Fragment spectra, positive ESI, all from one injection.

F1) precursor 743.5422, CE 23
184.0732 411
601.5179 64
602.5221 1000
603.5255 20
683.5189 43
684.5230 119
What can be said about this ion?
Tentative composition C41H77NO8P+. What was isolated is the M+1 isotope of that ion. Eluted at 7.3 min.

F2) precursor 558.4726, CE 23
166.9682 29
182.1224 30
187.9268 27
209.0926 25
351.6834 29
369.2998 507 (C22H41O4+)
397.3310 1000 (C24H45O4+)
425.3614 46 (C26H49O4+)
Identity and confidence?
Ion C32H64NO6+, likely [M+NH4]+ of C32H60O6; structure open. Class: Glycerolipids. Estimated probability 1.00. Eluted at 7.3 min.

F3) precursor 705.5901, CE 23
184.0732 1000 (C5H15NO4P+)
185.0770 43
565.5099 92
Which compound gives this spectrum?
Ion C39H82N2O6P+, likely [M+H]+ of C39H81N2O6P; structure open. Estimated probability 0.85. Eluted at 7.2 min.

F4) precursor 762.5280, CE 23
184.0732 1000 (C5H15NO4P+)
578.5224 91
Which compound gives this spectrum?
Ion C40H77NO10P+, likely [M+H]+ of C40H76NO10P; structure open. Class: Glycerophospholipids. Estimated probability 0.71. Eluted at 7.1 min.

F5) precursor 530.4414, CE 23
245.1413 306
266.1751 1000 (C15H24NO3+)
369.3005 713 (C22H41O4+)
466.8899 241
What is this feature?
Tentative composition C30H60NO6+. Estimated probability 0.56. Eluted at 7.3 min.

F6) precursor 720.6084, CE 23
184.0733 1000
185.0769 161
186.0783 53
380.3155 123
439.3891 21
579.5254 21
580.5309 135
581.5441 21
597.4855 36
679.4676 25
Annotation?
[M+H]+ of SM 35:0;O2, C40H83N2O6P. What was isolated is the M+1 isotope of that ion. Estimated probability 0.92. The spectrum may be mixed. Eluted at 7.4 min.

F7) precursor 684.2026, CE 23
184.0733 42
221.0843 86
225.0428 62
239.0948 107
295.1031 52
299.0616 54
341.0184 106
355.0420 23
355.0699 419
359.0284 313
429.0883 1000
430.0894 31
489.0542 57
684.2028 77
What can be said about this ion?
Reads as siloxane background ion. Estimated probability 0.95. Eluted at 7.0 min.

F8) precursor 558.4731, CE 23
89.0600 230
90.8761 198
248.1252 205
277.9323 169
369.3011 518
397.3304 1000 (C24H45O4+)
What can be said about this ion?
Tentative composition C32H64NO6+. Eluted at 7.0 min.

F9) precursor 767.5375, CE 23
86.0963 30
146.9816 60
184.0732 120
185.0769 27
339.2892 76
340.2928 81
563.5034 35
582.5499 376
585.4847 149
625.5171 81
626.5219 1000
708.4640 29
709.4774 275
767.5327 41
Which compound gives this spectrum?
Tentative composition C41H78NNaO8P+. What was isolated is the M+1 isotope of that ion. Eluted at 7.3 min.

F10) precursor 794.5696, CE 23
184.0732 1000 (C5H15NO4P+)
609.5683 27
611.4929 24
735.4852 44
794.5663 231 (precursor)
What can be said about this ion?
Tentative composition C45H81NO8P+. Estimated probability 0.85. Eluted at 7.2 min.

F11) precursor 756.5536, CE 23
184.0732 1000 (C5H15NO4P+)
756.5529 214 (precursor)
Identity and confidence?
Ion C42H79NO8P+, likely [M+H]+ of C42H78NO8P; structure open. Class: Glycerophospholipids. Estimated probability 0.91. Eluted at 7.0 min.

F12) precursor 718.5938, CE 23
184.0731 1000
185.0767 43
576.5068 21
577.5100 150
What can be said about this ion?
[M+H]+ of SM 35:1;O2, C40H81N2O6P. What was isolated is the M+1 isotope of that ion. Estimated probability 0.93. Eluted at 7.2 min.

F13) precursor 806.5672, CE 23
86.0964 65 (C5H12N+)
146.9817 119 (C2H5NaO4P+)
184.0733 265
601.5168 60 (C37H70NaO4+)
621.5710 27
623.5002 477
624.5006 26
665.5359 51
719.4582 61
747.4932 674 (C41H73NaO8P+ (loss of C3H9N))
748.4987 43
763.5133 33
806.5662 1000 (precursor)
What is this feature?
Probably PC 36:3, C44H82NO8P, as [M+Na]+. Estimated probability 0.83. Eluted at 7.4 min.

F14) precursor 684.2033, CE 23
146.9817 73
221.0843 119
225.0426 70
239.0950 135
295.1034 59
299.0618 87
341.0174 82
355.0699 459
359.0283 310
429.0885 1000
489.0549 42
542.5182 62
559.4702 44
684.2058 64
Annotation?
Reads as siloxane background ion. Estimated probability 0.95. Eluted at 7.2 min.

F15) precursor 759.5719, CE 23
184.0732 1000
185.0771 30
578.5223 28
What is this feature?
[M+H]+ of PC 34:2, C42H80NO8P. What was isolated is the M+1 isotope of that ion. Estimated probability 0.90. Eluted at 7.4 min.

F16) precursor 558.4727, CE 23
111.1250 145
133.0859 176
169.9640 146
188.9033 127
369.2995 485 (C22H41O4+)
397.3313 1000 (C24H45O4+)
448.0305 135
Annotation?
Tentative composition C32H64NO6+. Eluted at 7.2 min.

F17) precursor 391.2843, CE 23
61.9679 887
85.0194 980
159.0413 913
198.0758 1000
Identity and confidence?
Tentative composition C24H39O4+. Much of the strong signal is not assigned to this ion. Eluted at 7.6 min.

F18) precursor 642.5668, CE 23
85.1012 300 (C6H13+)
102.1278 1000
126.1527 227
126.9662 216
191.1069 422 (C12H15O2+)
240.0612 212
303.2176 206
627.9321 265
Annotation?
Ion formula C38H76NO6+; adduct and structure open. Class: Glycerolipids. A better scan would help confirm this. Estimated probability 0.97. Eluted at 7.2 min.

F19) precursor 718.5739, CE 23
184.0732 1000 (C5H15NO4P+)
577.5167 31
718.5778 126 (precursor)
Identity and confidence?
Probably PC O-32:1, C40H80NO7P, as [M+H]+. Estimated probability 0.87. Eluted at 7.3 min.

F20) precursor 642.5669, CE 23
102.1277 1000
191.1065 627 (C12H15O2+)
472.2902 332
Which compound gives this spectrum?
Ion formula C38H76NO6+; adduct and structure open. A better scan would help confirm this. Estimated probability 0.98. Eluted at 7.1 min.

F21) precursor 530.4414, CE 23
109.9682 30
234.1488 142 (C14H20NO2+)
266.1751 1000 (C15H24NO3+)
341.2697 41
369.3001 191 (C22H41O4+)
498.3939 147
What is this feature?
Tentative composition C30H60NO6+. Estimated probability 0.73. Eluted at 7.1 min.

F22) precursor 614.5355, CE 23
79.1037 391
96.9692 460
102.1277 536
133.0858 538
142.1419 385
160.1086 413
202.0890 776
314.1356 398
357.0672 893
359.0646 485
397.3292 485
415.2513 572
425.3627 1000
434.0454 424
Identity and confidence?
Tentative composition C36H72NO6+. Much of the strong signal is not assigned to this ion. Eluted at 7.2 min.

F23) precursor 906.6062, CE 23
114.8498 122
233.2293 109
250.2749 124
340.1677 120 (C17H27NO4P+)
340.7438 121
355.0688 219
429.0867 164
555.3003 113
629.5505 1000 (C41H73O4+)
636.3680 119
730.1753 135
780.5549 289 (C44H79NO8P+)
Which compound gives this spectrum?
Tentative composition C47H89NO13P+. Estimated probability 0.66. Eluted at 7.1 min.

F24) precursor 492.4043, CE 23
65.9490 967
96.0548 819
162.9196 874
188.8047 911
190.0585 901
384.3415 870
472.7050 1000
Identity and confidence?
Tentative composition C30H54NO4+. A better scan would help confirm this. Much of the strong signal is not assigned to this ion. Eluted at 7.6 min.

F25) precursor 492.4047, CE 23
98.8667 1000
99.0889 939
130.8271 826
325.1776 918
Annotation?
Tentative composition C30H54NO4+. A better scan would help confirm this. Much of the strong signal is not assigned to this ion. Eluted at 7.1 min.

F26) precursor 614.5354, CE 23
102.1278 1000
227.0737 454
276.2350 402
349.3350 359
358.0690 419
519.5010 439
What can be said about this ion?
Tentative composition C36H72NO6+. A better scan would help confirm this. Eluted at 7.0 min.

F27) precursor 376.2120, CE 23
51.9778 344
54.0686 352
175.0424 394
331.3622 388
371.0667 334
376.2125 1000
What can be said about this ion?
Tentative composition C21H30NO5+. Another ion of the same compound would help confirm this. Much of the strong signal is not assigned to this ion. Eluted at 7.2 min.

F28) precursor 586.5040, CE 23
81.0519 56
89.0595 78
107.0228 58
189.2265 60
285.2240 65
340.1433 66
369.2999 265 (C22H41O4+)
396.7721 57
397.3313 1000 (C24H45O4+)
397.3614 118
425.3625 949 (C26H49O4+)
467.0540 59
520.3575 69
533.5347 58
Which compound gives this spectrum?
Ion C34H68NO6+, likely [M+NH4]+ of C34H64O6; structure open. A better scan would help confirm this. Estimated probability 0.71. Eluted at 7.1 min.

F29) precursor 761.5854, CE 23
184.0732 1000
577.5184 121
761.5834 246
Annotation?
Probably PC 34:1, C42H82NO8P, as [M+H]+. What was isolated is the M+1 isotope of that ion. Estimated probability 0.87. Eluted at 7.0 min.

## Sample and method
Source: Homo sapiens
MS platform: Thermo Orbitrap Exploris 240
Preparation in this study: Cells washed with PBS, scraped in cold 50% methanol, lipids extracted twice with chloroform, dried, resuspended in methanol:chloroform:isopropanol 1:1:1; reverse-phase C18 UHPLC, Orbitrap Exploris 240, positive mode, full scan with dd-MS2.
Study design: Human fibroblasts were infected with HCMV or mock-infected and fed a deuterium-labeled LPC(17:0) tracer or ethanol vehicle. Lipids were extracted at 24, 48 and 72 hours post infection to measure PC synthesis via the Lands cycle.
Run details: material: cultured fibroblast cells; treatment: mock infection; time: 72 hours post infection; strain: HFF-hTERT fibroblasts
Study: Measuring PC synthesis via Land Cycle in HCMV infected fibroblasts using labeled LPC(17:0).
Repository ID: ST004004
